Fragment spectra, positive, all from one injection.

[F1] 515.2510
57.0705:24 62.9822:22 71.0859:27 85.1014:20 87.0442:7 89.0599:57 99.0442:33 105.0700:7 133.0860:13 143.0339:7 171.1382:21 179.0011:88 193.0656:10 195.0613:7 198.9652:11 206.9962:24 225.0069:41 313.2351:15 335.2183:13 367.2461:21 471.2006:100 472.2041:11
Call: Likely formula C22H42O11S ([M+H]+, ion C22H43O11S+). A better scan would help confirm this. RT 5.6 min.
Peaks:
- 225.0069: C6H9O7S+
- 206.9962: C6H7O6S+
- 193.0656: C14H9O+
- 179.0011: C5H7O5S+
- 171.1382: C10H19O2+
- 143.0339: C6H7O4+
- 105.0700: C8H9+
- 99.0442: C5H7O2+
- 89.0599: C4H9O2+
- 87.0442: C4H7O2+
- 85.1014: C6H13+
- 71.0859: C5H11+
- 57.0705: C4H9+

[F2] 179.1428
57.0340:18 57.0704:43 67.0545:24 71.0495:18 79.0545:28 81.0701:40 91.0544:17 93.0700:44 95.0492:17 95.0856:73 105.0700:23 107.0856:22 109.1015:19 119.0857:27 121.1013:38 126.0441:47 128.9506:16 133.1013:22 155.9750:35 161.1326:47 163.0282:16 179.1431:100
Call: Likely formula C12H18O ([M+H]+, ion C12H19O+). RT 5.1 min.
Peaks:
- 179.1431: C12H19O+ (precursor)
- 161.1326: C12H17+ (loss of H2O)
- 121.1013: C9H13+ (loss of C3H6O)
- 119.0857: C9H11+ (loss of C3H8O)
- 109.1015: C8H13+ (loss of C4H6O)
- 107.0856: C8H11+ (loss of C4H8O)
- 105.0700: C8H9+ (loss of C4H10O)
- 95.0856: C7H11+ (loss of C5H8O)
- 95.0492: C6H7O+ (loss of C6H12)
- 93.0700: C7H9+ (loss of C5H10O)
- 91.0544: C7H7+ (loss of C5H12O)
- 81.0701: C6H9+ (loss of C6H10O)
- 79.0545: C6H7+
- 71.0495: C4H7O+
- 67.0545: C5H7+
- 57.0704: C4H9+
- 57.0340: C3H5O+

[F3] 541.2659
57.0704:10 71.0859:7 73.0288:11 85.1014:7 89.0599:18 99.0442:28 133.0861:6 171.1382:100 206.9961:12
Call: Fragments with one fitting formula: 171.1382 C10H19O2+, 99.0442 C5H7O2+, 89.0599 C4H9O2+, 85.1014 C6H13+, 73.0288 C3H5O2+, 71.0859 C5H11+, 57.0704 C4H9+. Possible markers: 89.0599 (polyethylene glycol unit). No confident formula. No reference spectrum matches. RT 5.8 min.

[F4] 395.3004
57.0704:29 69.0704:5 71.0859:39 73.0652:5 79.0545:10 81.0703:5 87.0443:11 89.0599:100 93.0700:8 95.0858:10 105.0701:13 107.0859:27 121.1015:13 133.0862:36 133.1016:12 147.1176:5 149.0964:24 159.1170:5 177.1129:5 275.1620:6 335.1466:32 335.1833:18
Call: Candidate ion formulas, none certain: C20H43O7+, score 0.57. The first would be C20H42O7 as [M+H]+. Under C20H43O7+: main product ions: 159.1170 C12H15+, 149.0964 C10H13O+, 147.1176 C11H15+, 121.1015 C9H13+, 107.0859 C8H11+, 105.0701 C8H9+, 95.0858 C7H11+, 93.0700 C7H9+, 89.0599 C4H9O2+, 87.0443 C4H7O2+, 81.0703 C6H9+, 79.0545 C6H7+, 73.0652 C4H9O+, 71.0859 C5H11+, 69.0704 C5H9+, 57.0704 C4H9+. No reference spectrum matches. RT 5.5 min.

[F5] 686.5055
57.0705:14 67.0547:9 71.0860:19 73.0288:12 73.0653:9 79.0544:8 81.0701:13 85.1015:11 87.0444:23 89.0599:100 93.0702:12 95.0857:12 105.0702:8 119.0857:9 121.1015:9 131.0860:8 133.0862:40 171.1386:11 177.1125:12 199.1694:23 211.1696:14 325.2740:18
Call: Likely formula C34H68O12 ([M+NH4]+, ion C34H72NO12+). RT 6.0 min.
Chance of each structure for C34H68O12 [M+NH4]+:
- CCCCCCCCCC(=O)OCCOCCOCCOCCOCCOCCOCCOCCOCCOCCOCCCC 0.26
- CCCCCCCCCCCCCC(=O)OCCOCCOCCOCCOCCOCCOCCOCCOCCOCCO 0.05
- none of these 0.69
Peaks:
- 325.2740: C20H37O3+
- 211.1696: C13H23O2+
- 199.1694: C12H23O2+
- 171.1386: C10H19O2+
- 131.0860: C10H11+
- 121.1015: C9H13+
- 119.0857: C9H11+
- 105.0702: C8H9+
- 95.0857: C7H11+
- 93.0702: C7H9+
- 89.0599: C4H9O2+
- 87.0444: C4H7O2+
- 85.1015: C6H13+
- 81.0701: C6H9+
- 79.0544: C6H7+
- 73.0653: C4H9O+
- 73.0288: C3H5O2+
- 71.0860: C5H11+
- 67.0547: C5H7+
- 57.0705: C4H9+

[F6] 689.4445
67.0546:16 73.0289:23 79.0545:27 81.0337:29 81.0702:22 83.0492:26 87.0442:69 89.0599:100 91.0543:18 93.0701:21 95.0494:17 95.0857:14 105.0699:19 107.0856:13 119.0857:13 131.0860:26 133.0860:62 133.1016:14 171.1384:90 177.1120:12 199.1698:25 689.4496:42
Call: Fragments with one fitting formula: 171.1384 C10H19O2+, 131.0860 C10H11+, 119.0857 C9H11+, 107.0856 C8H11+, 105.0699 C8H9+, 95.0857 C7H11+, 95.0494 C6H7O+, 93.0701 C7H9+, 91.0543 C7H7+, 89.0599 C4H9O2+, 87.0442 C4H7O2+, 83.0492 C5H7O+, 81.0702 C6H9+, 81.0337 C5H5O+, 79.0545 C6H7+, 73.0289 C3H5O2+, 67.0546 C5H7+. Possible markers: 91.0543 (benzyl or tropylium), 89.0599 (polyethylene glycol unit). Candidate ion formulas, none certain: C36H65O12+, score 0.17. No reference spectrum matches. RT 5.7 min.

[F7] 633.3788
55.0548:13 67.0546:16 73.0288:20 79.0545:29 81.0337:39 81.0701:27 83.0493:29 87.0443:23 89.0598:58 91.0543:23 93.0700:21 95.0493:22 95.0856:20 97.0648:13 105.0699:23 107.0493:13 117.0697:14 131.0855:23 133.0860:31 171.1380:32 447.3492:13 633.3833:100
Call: Likely formula C30H58O12 ([M+Na]+, ion C30H58NaO12+). Another ion of the same compound would help confirm this. RT 5.1 min.
Peaks:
- 633.3833: C30H58NaO12+ (precursor)
- 447.3492: C28H47O4+
- 171.1380: C10H19O2+
- 131.0855: C10H11+
- 117.0697: C9H9+
- 107.0493: C7H7O+
- 105.0699: C8H9+
- 97.0648: C6H9O+
- 95.0856: C7H11+
- 95.0493: C6H7O+
- 93.0700: C7H9+
- 91.0543: C7H7+
- 89.0598: C4H9O2+
- 87.0443: C4H7O2+
- 83.0493: C5H7O+
- 81.0701: C6H9+
- 81.0337: C5H5O+
- 79.0545: C6H7+
- 73.0288: C3H5O2+
- 67.0546: C5H7+
- 55.0548: C4H7+

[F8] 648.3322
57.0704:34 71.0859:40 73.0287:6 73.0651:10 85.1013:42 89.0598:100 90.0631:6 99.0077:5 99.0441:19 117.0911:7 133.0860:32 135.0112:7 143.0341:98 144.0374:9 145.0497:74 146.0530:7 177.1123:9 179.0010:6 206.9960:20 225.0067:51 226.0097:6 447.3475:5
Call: Fragments with one fitting formula: 117.0911 C6H13O2+, 99.0441 C5H7O2+, 99.0077 C4H3O3+, 89.0598 C4H9O2+, 85.1013 C6H13+, 73.0651 C4H9O+, 73.0287 C3H5O2+, 71.0859 C5H11+, 57.0704 C4H9+. Possible markers: 89.0598 (polyethylene glycol unit). No confident formula. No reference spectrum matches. RT 5.8 min.

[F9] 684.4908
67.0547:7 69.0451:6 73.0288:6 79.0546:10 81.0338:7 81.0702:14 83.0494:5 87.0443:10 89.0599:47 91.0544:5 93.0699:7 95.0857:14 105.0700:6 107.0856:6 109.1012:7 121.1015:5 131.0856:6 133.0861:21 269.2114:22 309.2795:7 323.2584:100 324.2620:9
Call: Fragments with one fitting formula: 131.0856 C10H11+, 121.1015 C9H13+, 109.1012 C8H13+, 107.0856 C8H11+, 105.0700 C8H9+, 95.0857 C7H11+, 93.0699 C7H9+, 91.0544 C7H7+, 89.0599 C4H9O2+, 87.0443 C4H7O2+, 83.0494 C5H7O+, 81.0702 C6H9+, 81.0338 C5H5O+, 79.0546 C6H7+, 73.0288 C3H5O2+, 69.0451 C3H5N2+, 67.0547 C5H7+. Possible markers: 89.0599 (polyethylene glycol unit). Candidate ion formulas, none certain: C35H66N5O8+, score 0.24. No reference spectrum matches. RT 5.7 min.

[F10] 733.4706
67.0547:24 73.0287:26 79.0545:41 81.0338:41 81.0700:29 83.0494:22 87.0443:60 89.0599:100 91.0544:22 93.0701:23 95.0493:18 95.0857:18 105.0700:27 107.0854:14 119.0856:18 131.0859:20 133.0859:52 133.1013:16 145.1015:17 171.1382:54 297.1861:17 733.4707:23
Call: Fragments with one fitting formula: 171.1382 C10H19O2+, 145.1015 C11H13+, 131.0859 C10H11+, 119.0856 C9H11+, 107.0854 C8H11+, 105.0700 C8H9+, 95.0857 C7H11+, 95.0493 C6H7O+, 93.0701 C7H9+, 91.0544 C7H7+, 89.0599 C4H9O2+, 87.0443 C4H7O2+, 83.0494 C5H7O+, 81.0700 C6H9+, 81.0338 C5H5O+, 79.0545 C6H7+, 73.0287 C3H5O2+, 67.0547 C5H7+. Possible markers: 91.0544 (benzyl or tropylium), 89.0599 (polyethylene glycol unit). Candidate ion formulas, none certain: C38H69O13+, score 0.17. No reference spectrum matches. RT 5.7 min.

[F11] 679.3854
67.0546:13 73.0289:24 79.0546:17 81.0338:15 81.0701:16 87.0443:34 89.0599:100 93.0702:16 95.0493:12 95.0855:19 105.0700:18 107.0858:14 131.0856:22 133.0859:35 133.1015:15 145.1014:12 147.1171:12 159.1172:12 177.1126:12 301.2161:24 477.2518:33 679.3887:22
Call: Candidate ion formulas, none certain: C40H55O9+, score 0.65. The first would be C40H54O9 as [M+H]+. Under C40H55O9+: main product ions: 301.2161 C20H29O2+, 159.1172 C12H15+, 147.1171 C11H15+, 145.1014 C11H13+, 131.0856 C10H11+, 107.0858 C8H11+, 105.0700 C8H9+, 95.0855 C7H11+, 95.0493 C6H7O+, 93.0702 C7H9+, 87.0443 C4H7O2+, 81.0701 C6H9+, 81.0338 C5H5O+, 79.0546 C6H7+, 73.0289 C3H5O2+, 67.0546 C5H7+. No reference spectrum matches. RT 5.8 min.

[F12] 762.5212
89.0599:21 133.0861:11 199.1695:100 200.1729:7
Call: Likely CCCCCCCCCC(=O)OCCOCCOCCOCCOCCOCCOCCOCCOCCOCCOCCOCCOCCO (C36H72O15, [M+NH4]+). RT 6.0 min.
Chance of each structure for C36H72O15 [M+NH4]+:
- CCCCCCCCCC(=O)OCCOCCOCCOCCOCCOCCOCCOCCOCCOCCOCCOCCOCCO 0.73
- none of these 0.27
Peaks:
- 199.1695: C12H23O2+ (piece *CCOC(=O)CCCCCCCCC)
- 89.0599: C4H9O2+ (piece *CCOCCO)

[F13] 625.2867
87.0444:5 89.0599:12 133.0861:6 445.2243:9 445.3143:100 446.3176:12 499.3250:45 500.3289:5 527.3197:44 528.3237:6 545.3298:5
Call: Likely formula C26H50O13S ([M+Na]+, ion C26H50NaO13S+). Another ion of the same compound would help confirm this. RT 5.7 min.
Peaks:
- 545.3298: C26H50NaO10+ (loss of SO3)
- 527.3197: C26H48NaO9+ (loss of H2O4S)
- 499.3250: C25H48NaO8+
- 445.2243: C20H38NaO7S+
- 89.0599: C4H9O2+
- 87.0444: C4H7O2+

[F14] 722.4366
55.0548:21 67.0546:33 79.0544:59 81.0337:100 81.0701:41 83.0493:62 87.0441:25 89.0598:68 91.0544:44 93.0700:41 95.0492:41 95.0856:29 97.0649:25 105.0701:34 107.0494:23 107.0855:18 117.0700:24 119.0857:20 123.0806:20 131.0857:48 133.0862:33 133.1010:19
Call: Fragments with one fitting formula: 131.0857 C10H11+, 123.0806 C8H11O+, 119.0857 C9H11+, 117.0700 C9H9+, 107.0855 C8H11+, 107.0494 C7H7O+, 105.0701 C8H9+, 97.0649 C6H9O+, 95.0856 C7H11+, 95.0492 C6H7O+, 93.0700 C7H9+, 91.0544 C7H7+, 89.0598 C4H9O2+, 87.0441 C4H7O2+, 83.0493 C5H7O+, 81.0701 C6H9+, 81.0337 C5H5O+, 79.0544 C6H7+, 67.0546 C5H7+, 55.0548 C4H7+. Possible markers: 91.0544 (benzyl or tropylium), 89.0598 (polyethylene glycol unit). No confident formula. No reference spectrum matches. RT 5.2 min.

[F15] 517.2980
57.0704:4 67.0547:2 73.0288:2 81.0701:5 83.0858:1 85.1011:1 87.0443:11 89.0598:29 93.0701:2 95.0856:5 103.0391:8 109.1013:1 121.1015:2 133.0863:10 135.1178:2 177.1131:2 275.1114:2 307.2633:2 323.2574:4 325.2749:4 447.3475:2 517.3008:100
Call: Likely formula C24H46O10 ([M+Na]+, ion C24H46NaO10+). Another ion of the same compound would help confirm this. RT 5.9 min.
Peaks:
- 517.3008: C24H46NaO10+ (precursor)
- 325.2749: C20H37O3+
- 307.2633: C20H35O2+
- 275.1114: C10H20NaO7+
- 135.1178: C10H15+
- 121.1015: C9H13+
- 109.1013: C8H13+
- 103.0391: C4H7O3+
- 95.0856: C7H11+
- 93.0701: C7H9+
- 89.0598: C4H9O2+
- 87.0443: C4H7O2+
- 85.1011: C6H13+
- 83.0858: C6H11+
- 81.0701: C6H9+
- 73.0288: C3H5O2+
- 67.0547: C5H7+
- 57.0704: C4H9+

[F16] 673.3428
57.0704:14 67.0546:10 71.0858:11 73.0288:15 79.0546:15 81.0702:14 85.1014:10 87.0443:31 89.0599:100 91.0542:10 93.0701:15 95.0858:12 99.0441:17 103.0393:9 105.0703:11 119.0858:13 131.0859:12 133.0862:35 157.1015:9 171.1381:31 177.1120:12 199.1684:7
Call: Candidate ion formulas, none certain: C33H53O14+, score 0.75. The first would be C33H52O14 as [M+H]+. Under C33H53O14+: fragment formulas: 171.1381 C10H19O2+, 157.1015 C12H13+, 131.0859 C10H11+, 119.0858 C9H11+, 105.0703 C8H9+, 103.0393 C4H7O3+, 99.0441 C5H7O2+, 95.0858 C7H11+, 93.0701 C7H9+, 91.0542 C7H7+, 89.0599 C4H9O2+, 87.0443 C4H7O2+, 85.1014 C6H13+, 81.0702 C6H9+, 79.0546 C6H7+, 73.0288 C3H5O2+, 71.0858 C5H11+, 67.0546 C5H7+, 57.0704 C4H9+. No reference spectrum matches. RT 5.9 min.

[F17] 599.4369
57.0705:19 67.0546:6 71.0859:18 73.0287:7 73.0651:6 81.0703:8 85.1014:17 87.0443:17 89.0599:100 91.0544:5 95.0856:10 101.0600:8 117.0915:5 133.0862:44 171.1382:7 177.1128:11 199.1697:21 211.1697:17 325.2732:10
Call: Tentatively CCCCCCCCCCOCCOCCOCCOCCOCCOCCOCCOCCOCCOCCO or a related isomer (C30H62O11, [M+H]+). A better scan would help confirm this. RT 6.0 min.
Chance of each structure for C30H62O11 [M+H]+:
- CCCCCCCCCCOCCOCCOCCOCCOCCOCCOCCOCCOCCOCCO 0.52
- none of these 0.48
Peaks:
- 325.2732: C20H37O3+
- 211.1697: C13H23O2+
- 199.1697: C12H23O2+
- 171.1382: C10H19O2+
- 117.0915: C6H13O2+
- 101.0600: C5H9O2+
- 95.0856: C7H11+
- 91.0544: C7H7+
- 89.0599: C4H9O2+
- 87.0443: C4H7O2+
- 85.1014: C6H13+
- 81.0703: C6H9+
- 73.0651: C4H9O+
- 73.0287: C3H5O2+
- 71.0859: C5H11+
- 67.0546: C5H7+
- 57.0705: C4H9+

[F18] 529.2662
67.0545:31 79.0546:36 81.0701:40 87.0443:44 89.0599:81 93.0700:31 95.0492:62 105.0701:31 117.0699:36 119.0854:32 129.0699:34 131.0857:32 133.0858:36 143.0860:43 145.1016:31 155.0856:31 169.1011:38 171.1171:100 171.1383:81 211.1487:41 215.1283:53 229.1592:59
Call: Likely formula C26H40O11 ([M+H]+, ion C26H41O11+). RT 5.1 min.
Peaks:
- 229.1592: C16H21O+
- 215.1283: C11H19O4+
- 211.1487: C16H19+
- 171.1383: C10H19O2+
- 171.1171: C13H15+
- 169.1011: C13H13+
- 155.0856: C12H11+
- 145.1016: C11H13+
- 143.0860: C11H11+
- 131.0857: C10H11+
- 129.0699: C10H9+
- 119.0854: C9H11+
- 117.0699: C9H9+
- 105.0701: C8H9+
- 95.0492: C6H7O+
- 93.0700: C7H9+
- 89.0599: C4H9O2+
- 87.0443: C4H7O2+
- 81.0701: C6H9+
- 79.0546: C6H7+
- 67.0545: C5H7+

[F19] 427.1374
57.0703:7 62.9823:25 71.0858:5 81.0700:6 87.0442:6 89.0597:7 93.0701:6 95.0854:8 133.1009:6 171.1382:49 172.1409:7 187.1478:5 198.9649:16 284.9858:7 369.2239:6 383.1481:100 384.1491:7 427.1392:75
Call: Neutral losses: CO2 to 383.1481. Fragments with one fitting formula: 171.1382 C10H19O2+, 95.0854 C7H11+, 93.0701 C7H9+, 89.0597 C4H9O2+, 87.0442 C4H7O2+, 81.0700 C6H9+, 57.0703 C4H9+. Candidate ion formulas, none certain: C16H28O11P+, score 0.13. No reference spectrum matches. RT 5.5 min.

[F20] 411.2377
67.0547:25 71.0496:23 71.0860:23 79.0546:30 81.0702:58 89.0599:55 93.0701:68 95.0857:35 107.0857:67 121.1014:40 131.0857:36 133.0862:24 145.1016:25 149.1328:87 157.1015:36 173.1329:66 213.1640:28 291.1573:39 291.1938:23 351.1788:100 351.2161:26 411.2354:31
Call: Tentative composition C22H35O7+. Another ion of the same compound would help confirm this. RT 5.5 min.
Peaks:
- 411.2354: C22H35O7+ (precursor)
- 351.2161: C20H31O5+ (loss of C2H4O2)
- 213.1640: C16H21+
- 173.1329: C13H17+
- 157.1015: C12H13+
- 149.1328: C11H17+
- 145.1016: C11H13+
- 131.0857: C10H11+
- 121.1014: C9H13+
- 107.0857: C8H11+
- 95.0857: C7H11+
- 93.0701: C7H9+
- 89.0599: C4H9O2+
- 81.0702: C6H9+
- 79.0546: C6H7+
- 71.0860: C5H11+
- 71.0496: C4H7O+
- 67.0547: C5H7+

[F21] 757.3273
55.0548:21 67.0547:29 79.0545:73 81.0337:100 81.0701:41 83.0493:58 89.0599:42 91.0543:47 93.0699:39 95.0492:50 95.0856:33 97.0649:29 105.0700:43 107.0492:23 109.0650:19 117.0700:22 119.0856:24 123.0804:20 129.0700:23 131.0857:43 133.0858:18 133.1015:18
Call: Tentative composition C36H53O17+. RT 5.1 min.
Peaks:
- 131.0857: C10H11+
- 129.0700: C10H9+
- 123.0804: C8H11O+
- 119.0856: C9H11+
- 117.0700: C9H9+
- 109.0650: C7H9O+
- 107.0492: C7H7O+
- 105.0700: C8H9+
- 97.0649: C6H9O+
- 95.0856: C7H11+
- 95.0492: C6H7O+
- 93.0699: C7H9+
- 91.0543: C7H7+
- 89.0599: C4H9O2+
- 83.0493: C5H7O+
- 81.0701: C6H9+
- 81.0337: C5H5O+
- 79.0545: C6H7+
- 67.0547: C5H7+
- 55.0548: C4H7+

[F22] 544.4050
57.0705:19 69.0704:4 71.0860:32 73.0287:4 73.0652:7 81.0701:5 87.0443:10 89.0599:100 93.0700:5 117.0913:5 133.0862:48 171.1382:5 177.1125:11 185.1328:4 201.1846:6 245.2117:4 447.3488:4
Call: [M+NH4]+ of C26H54O10; best candidate, uncertain: CCCCCCCCOCCOCCOCCOCCOCCOCCOCCOCCOCCO. Likely class: Organooxygen compounds. RT 5.5 min.
Chance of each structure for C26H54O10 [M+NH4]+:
- CCCCCCCCOCCOCCOCCOCCOCCOCCOCCOCCOCCO 0.56
- CCCCC(CC)COCCOCCOCCOCCOCCOCCOCCOCCOCCO 0.07
- none of these 0.37
Peaks:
- 245.2117: C14H29O3+
- 201.1846: C12H25O2+
- 185.1328: C14H17+
- 171.1382: C10H19O2+
- 117.0913: C6H13O2+
- 93.0700: C7H9+
- 89.0599: C4H9O2+
- 87.0443: C4H7O2+
- 81.0701: C6H9+
- 73.0652: C4H9O+
- 73.0287: C3H5O2+
- 71.0860: C5H11+
- 69.0704: C5H9+
- 57.0705: C4H9+

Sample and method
Instrument: Q Exactive
Run type: blank
Method: C18 RP-UHPLC Q Exactive positive
Project: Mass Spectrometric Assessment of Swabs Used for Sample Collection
